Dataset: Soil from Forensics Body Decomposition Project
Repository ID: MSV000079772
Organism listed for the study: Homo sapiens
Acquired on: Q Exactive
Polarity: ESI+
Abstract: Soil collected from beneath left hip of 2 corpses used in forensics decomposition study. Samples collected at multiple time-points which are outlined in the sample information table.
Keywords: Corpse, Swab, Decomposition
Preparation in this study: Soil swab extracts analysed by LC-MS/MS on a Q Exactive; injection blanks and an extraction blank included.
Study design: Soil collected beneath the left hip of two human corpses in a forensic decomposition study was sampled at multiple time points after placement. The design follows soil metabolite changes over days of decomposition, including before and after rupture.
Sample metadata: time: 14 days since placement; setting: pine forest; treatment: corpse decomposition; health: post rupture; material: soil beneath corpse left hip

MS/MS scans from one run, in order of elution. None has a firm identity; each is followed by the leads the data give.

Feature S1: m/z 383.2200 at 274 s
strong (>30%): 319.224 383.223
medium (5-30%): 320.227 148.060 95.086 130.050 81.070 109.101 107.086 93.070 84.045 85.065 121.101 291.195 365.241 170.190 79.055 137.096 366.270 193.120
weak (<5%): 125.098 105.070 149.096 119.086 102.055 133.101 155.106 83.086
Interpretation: Ion formula probably C22H32NaO4+. Another ion of the same compound would help confirm this.

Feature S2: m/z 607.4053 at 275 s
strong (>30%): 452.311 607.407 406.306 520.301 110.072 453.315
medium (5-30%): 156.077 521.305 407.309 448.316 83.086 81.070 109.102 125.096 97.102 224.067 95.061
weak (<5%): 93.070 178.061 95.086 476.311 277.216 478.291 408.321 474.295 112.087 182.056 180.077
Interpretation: Low-mass fragments fit 156.077 C6H10N3O2+, 110.072 C5H8N3+, 83.086 C6H11+. Often a marker: 110.072 (histidine immonium); isomers are possible.

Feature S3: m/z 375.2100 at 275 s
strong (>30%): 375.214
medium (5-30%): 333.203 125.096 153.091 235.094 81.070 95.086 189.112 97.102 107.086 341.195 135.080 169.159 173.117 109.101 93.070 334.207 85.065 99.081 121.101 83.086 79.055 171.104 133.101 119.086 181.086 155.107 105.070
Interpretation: Low-mass fragments fit 97.102 C7H13+, 95.086 C7H11+, 81.070 C6H9+.

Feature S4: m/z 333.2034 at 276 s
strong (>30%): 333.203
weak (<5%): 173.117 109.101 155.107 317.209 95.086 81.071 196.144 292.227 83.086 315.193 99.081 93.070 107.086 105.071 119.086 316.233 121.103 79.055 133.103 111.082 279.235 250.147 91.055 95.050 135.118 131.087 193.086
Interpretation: Likely formula C18H30O4 ([M+Na]+, ion C18H30NaO4+). This scan alone may not settle the call.

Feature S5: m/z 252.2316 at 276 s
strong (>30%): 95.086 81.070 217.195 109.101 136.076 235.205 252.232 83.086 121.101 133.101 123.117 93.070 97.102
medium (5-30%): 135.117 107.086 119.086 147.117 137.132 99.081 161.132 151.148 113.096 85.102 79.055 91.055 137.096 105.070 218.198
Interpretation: Fragments: 217.195 C16H25+, 109.101 C8H13+, 95.086 C7H11+, 81.070 C6H9+. A weak lead: FA 16:2 amide, C16H29NO, [M+H]+.

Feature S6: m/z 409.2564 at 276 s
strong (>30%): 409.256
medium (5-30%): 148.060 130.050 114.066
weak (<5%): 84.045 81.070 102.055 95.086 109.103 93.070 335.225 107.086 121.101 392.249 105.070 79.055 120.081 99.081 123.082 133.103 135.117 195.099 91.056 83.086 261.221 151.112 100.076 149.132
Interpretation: Low-mass fragments fit 130.050 C5H8NO3+, 114.066 C4H8N3O+, 84.045 C4H6NO+. Often a marker: 84.045 (glutamate or glutamine fragment); isomers are possible.

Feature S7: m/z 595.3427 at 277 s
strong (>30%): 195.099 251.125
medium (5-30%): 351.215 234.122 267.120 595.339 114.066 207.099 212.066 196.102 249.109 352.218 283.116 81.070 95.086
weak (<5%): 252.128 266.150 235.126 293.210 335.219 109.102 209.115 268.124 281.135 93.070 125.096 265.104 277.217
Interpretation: Low-mass fragments fit 114.066 C4H8N3O+, 95.086 C7H11+, 81.070 C6H9+.

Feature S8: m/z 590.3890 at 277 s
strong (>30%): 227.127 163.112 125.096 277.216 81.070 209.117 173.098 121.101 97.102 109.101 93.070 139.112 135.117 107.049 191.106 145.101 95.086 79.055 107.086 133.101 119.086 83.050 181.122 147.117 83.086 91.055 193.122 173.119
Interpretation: Candidate ion formulas, none certain: C30H56NO10+ 0.76. Under C30H56NO10+: peaks explained: 277.216 C18H29O2+, 227.127 C12H19O4+, 209.117 C12H17O3+, 163.112 C11H15O+, 97.102 C7H13+, 81.070 C6H9+.

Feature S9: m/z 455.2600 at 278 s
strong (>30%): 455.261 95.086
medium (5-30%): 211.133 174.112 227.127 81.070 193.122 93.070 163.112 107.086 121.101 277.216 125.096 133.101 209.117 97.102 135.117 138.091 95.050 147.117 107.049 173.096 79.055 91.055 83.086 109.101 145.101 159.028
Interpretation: Candidate ion formulas, none certain: C19H39N2O10+ 0.27. Low-mass fragments fit 95.086 C7H11+, 93.070 C7H9+, 81.070 C6H9+.

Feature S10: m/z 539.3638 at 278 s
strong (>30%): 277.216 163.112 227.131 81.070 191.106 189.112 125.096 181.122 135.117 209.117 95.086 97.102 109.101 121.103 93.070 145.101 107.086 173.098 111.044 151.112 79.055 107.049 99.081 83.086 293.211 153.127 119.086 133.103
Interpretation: Low-mass fragments fit 135.117 C10H15+, 95.086 C7H11+, 81.070 C6H9+.

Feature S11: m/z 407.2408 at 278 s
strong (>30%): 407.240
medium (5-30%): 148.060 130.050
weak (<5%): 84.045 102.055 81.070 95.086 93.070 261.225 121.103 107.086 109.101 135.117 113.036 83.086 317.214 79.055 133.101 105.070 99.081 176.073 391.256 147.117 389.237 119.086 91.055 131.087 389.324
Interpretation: Ion formula probably C21H36NaO6+. Another ion of the same compound would help confirm this.

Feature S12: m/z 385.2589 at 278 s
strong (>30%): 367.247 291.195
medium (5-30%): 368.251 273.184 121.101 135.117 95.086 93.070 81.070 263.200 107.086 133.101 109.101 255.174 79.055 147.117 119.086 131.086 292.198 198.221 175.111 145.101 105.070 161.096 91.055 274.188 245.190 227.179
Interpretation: Ion formula probably C21H37O6+.

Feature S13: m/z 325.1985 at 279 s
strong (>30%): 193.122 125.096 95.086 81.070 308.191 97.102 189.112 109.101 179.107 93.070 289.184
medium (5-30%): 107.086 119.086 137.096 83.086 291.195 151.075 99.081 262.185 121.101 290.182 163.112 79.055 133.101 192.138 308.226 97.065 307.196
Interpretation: Low-mass fragments fit 97.102 C7H13+, 95.086 C7H11+, 81.070 C6H9+.

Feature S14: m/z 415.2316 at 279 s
strong (>30%): 229.143 101.024 97.102 119.086 125.096 83.086 109.101 81.070 95.086 107.086 93.070 137.096 79.055 293.211 163.112 207.101
medium (5-30%): 135.117 155.106 97.029 91.055 121.101 189.115 85.029 189.094 111.044 227.131 179.107 105.070
Interpretation: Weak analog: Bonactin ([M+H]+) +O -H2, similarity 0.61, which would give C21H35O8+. Candidate ion formulas, none certain: C21H35O8+ 0.52. If right, neutral C21H34O8, [M+H]+. Under C21H35O8+: fragments: 229.143 C12H21O4+, 119.086 C9H11+, 101.024 C4H5O3+, 97.102 C7H13+.

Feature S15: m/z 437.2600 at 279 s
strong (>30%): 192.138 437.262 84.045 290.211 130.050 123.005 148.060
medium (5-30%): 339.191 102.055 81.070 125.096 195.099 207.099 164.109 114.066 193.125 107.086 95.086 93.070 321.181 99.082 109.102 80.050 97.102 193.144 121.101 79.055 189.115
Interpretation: Low-mass fragments fit 130.050 C5H8NO3+, 102.055 C4H8NO2+, 84.045 C4H6NO+. Often a marker: 84.045 (glutamate or glutamine fragment); isomers are possible.

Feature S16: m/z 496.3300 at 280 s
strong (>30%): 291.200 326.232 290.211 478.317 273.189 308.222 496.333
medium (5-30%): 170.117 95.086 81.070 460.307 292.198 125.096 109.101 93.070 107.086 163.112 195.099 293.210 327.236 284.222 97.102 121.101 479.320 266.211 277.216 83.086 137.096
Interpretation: Low-mass fragments fit 109.101 C8H13+, 95.086 C7H11+, 81.070 C6H9+.

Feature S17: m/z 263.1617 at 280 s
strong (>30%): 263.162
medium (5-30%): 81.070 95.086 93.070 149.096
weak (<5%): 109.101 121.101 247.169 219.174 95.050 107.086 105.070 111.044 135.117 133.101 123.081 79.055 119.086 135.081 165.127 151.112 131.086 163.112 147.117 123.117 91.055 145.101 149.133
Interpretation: Likely formula C14H24O3 ([M+Na]+, ion C14H24NaO3+). Another ion of the same compound would help confirm this.

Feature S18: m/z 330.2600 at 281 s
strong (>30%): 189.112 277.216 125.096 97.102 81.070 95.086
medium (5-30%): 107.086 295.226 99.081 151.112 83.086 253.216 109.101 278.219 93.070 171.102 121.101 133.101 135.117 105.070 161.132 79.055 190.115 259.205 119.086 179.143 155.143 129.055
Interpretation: Low-mass fragments fit 97.102 C7H13+, 95.086 C7H11+, 81.070 C6H9+.

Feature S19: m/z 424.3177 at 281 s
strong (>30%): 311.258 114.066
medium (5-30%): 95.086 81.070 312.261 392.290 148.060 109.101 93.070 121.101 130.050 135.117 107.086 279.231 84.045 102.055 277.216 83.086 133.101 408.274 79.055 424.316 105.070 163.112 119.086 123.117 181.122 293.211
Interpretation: Candidate ion formulas, none certain: C23H42N3O4+ 0.12. Low-mass fragments fit 114.066 C4H8N3O+, 95.086 C7H11+, 81.070 C6H9+.
